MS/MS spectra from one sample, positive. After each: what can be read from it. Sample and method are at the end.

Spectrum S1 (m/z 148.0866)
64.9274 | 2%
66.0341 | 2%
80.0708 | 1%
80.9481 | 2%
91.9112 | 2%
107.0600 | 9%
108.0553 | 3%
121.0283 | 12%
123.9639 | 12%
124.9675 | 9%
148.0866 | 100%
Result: Best ion formula, uncertain: C8H10N3+. Eluted at 8.6 min.

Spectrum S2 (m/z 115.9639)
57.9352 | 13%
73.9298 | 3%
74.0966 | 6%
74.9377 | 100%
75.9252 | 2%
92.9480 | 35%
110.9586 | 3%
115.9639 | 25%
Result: Reads as inorganic or metal-containing ion. Eluted at 8.4 min.

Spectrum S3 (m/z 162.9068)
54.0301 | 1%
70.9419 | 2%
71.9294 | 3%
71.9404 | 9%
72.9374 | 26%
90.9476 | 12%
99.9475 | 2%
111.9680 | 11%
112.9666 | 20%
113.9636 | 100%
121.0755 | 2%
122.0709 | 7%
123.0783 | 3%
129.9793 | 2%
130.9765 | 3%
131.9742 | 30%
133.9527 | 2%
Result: Reads as inorganic or metal-containing ion. Eluted at 8.7 min.

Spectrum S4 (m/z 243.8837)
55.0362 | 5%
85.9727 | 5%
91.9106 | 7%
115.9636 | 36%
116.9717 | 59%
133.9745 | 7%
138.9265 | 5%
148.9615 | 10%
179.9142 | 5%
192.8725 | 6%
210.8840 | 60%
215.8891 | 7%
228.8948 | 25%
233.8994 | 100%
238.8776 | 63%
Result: Reads as inorganic or metal-containing ion. Eluted at 8.3 min.

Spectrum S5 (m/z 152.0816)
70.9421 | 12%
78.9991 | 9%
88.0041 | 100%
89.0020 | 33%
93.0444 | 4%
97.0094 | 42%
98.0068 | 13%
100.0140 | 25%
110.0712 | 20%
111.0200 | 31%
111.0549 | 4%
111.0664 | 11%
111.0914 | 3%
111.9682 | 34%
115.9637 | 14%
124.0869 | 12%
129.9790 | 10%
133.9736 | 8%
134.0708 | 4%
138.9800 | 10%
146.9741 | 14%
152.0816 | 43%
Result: Best ion formula, uncertain: C7H10N3O+. Much of the strong signal is not assigned to this ion. Eluted at 8.2 min.

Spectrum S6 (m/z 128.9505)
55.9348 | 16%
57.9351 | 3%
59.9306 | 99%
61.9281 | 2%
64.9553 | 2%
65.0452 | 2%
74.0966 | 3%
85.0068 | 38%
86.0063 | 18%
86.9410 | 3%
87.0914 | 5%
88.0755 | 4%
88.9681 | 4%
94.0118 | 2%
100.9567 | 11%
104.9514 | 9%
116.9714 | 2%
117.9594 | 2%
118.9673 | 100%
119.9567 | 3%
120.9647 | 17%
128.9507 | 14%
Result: Reads as inorganic or metal-containing ion. Eluted at 8.4 min.

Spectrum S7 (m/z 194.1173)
58.0655 | 18% C3H8N+
59.9434 | 1%
71.9403 | 1%
71.9522 | 1%
107.0488 | 4% C7H7O+ (C4H9NO lost)
111.9682 | 3%
112.9666 | 4%
130.9664 | 1%
135.0438 | 58% C8H7O2+ (C3H9N lost)
135.0917 | 1%
136.0474 | 1%
148.9767 | 1%
152.0927 | 1%
176.0686 | 1%
176.0824 | 1%
194.1171 | 100% C11H16NO2+ precursor
Result: Tentatively (4-carboxyphenyl)methyl-trimethylazanium, C[N+](C)(C)Cc1ccc(C(=O)O)cc1 (C11H16NO2, [M]+). Eluted at 8.3 min.
Ranked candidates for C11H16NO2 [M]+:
(4-carboxyphenyl)methyl-trimethylazanium, C[N+](C)(C)Cc1ccc(C(=O)O)cc1, p=58%
(3-carboxyphenyl)methyl-trimethylazanium, C[N+](C)(C)Cc1cccc(C(=O)O)c1, p=6%
not listed, p=36%

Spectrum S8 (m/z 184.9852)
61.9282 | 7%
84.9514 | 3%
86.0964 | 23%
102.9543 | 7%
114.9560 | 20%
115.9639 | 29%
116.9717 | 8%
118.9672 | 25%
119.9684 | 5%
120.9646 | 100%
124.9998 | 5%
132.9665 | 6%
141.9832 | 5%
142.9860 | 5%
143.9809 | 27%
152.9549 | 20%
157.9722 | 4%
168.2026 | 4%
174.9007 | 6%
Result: Reads as inorganic or metal-containing ion. Eluted at 8.4 min.

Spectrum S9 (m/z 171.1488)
55.0546 | 8% C4H7+
57.0702 | 2%
72.0446 | 63% C3H6NO+ (C6H13N lost)
83.0854 | 14% C6H11+ (C3H8N2O lost)
89.0709 | 96% C3H9N2O+ (C6H10 lost)
116.9718 | 26%
119.9568 | 2%
139.9673 | 2%
139.9876 | 3%
148.9771 | 8%
171.1491 | 100% C9H19N2O+ precursor
Result: Tentatively 3-Cyclohexyl-1,1-dimethylurea, CN(C)C(=O)NC1CCCCC1 (C9H18N2O, [M+H]+). Eluted at 8.6 min.
Ranked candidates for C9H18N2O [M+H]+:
3-Cyclohexyl-1,1-dimethylurea, CN(C)C(=O)NC1CCCCC1, p=58%
not listed, p=42%

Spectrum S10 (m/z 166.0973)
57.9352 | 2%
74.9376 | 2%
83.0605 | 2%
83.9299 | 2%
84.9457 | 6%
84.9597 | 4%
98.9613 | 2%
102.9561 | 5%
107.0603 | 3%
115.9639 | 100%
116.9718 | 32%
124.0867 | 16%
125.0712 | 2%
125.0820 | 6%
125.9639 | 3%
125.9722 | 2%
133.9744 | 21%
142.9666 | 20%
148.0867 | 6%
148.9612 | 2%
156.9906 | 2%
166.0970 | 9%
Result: Best ion formula, uncertain: C8H12N3O+. This scan alone may not settle the call. Much of the strong signal is not assigned to this ion. Eluted at 8.5 min.

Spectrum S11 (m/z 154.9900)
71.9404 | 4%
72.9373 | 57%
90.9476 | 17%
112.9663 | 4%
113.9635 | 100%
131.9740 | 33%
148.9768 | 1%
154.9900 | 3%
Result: Reads as inorganic or metal-containing ion. Eluted at 8.5 min.

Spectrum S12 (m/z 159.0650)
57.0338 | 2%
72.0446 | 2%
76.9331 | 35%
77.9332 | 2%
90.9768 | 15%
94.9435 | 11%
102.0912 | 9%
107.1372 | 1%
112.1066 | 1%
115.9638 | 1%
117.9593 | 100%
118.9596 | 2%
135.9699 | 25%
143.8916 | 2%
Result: Reads as inorganic or metal-containing ion. Eluted at 8.7 min.

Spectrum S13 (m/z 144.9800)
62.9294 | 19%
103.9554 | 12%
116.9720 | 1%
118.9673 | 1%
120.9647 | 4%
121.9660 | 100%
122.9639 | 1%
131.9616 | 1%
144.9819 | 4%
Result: Reads as inorganic or metal-containing ion. Eluted at 8.7 min.

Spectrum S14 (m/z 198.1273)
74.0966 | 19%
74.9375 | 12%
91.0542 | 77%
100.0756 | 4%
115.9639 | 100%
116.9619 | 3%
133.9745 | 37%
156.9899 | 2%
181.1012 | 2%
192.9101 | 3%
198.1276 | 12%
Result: Ion formula C14H16N+; adduct and structure open. Much of the strong signal is not assigned to this ion. Eluted at 8.4 min.

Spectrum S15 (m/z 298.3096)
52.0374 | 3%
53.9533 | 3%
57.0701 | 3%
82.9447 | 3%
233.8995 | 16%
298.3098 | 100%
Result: Best ion formula, uncertain: C19H40NO+. Eluted at 8.6 min.

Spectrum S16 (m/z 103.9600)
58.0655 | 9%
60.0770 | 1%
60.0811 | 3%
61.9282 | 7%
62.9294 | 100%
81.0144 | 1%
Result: Reads as inorganic or metal-containing ion. Eluted at 8.3 min.

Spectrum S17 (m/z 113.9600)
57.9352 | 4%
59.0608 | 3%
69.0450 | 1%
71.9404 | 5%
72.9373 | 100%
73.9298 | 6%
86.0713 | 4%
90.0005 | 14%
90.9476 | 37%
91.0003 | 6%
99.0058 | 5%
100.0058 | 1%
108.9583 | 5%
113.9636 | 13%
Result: Reads as inorganic or metal-containing ion. Eluted at 8.6 min.

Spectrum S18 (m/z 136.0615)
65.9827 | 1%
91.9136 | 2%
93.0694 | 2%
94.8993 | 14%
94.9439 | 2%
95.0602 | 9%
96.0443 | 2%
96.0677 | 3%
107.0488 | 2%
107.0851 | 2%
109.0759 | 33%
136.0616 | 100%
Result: Ion formula C5H6N5+; adduct and structure open. Eluted at 8.6 min.

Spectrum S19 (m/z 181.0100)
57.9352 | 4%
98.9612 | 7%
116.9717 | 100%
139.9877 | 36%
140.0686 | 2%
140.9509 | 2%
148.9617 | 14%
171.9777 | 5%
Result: Reads as inorganic or metal-containing ion. Eluted at 8.4 min.

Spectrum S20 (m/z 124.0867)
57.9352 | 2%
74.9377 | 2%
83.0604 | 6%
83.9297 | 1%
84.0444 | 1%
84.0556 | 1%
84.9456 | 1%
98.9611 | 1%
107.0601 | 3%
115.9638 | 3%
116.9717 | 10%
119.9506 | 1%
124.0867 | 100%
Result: Ion formula C6H10N3+; adduct and structure open. Eluted at 8.4 min.

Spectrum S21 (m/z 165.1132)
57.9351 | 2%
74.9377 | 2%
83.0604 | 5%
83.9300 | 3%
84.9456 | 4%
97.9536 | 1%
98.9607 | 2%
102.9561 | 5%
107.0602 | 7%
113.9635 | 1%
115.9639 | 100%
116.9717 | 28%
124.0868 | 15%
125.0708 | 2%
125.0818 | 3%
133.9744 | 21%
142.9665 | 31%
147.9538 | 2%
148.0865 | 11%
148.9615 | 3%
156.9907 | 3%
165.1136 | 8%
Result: Ion formula C8H13N4+; adduct and structure open. This scan alone may not settle the call. Much of the strong signal is not assigned to this ion. Eluted at 8.3 min.

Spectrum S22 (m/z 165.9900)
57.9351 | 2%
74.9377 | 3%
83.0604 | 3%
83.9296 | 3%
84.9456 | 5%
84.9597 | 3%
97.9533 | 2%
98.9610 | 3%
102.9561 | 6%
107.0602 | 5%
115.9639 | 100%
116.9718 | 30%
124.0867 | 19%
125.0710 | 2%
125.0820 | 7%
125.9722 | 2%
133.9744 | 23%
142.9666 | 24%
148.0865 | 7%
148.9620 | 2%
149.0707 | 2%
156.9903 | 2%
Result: Reads as inorganic or metal-containing ion. Eluted at 8.5 min.

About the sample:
Sample origin: Mus musculus
Mass spectrometer: Q Exactive
Preparation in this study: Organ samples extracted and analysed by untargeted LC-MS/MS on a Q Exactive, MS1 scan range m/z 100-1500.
Sex: female
Material: blood
Dataset: ABX 3D Mouse Plates 22-28
Keywords: 3DMouse
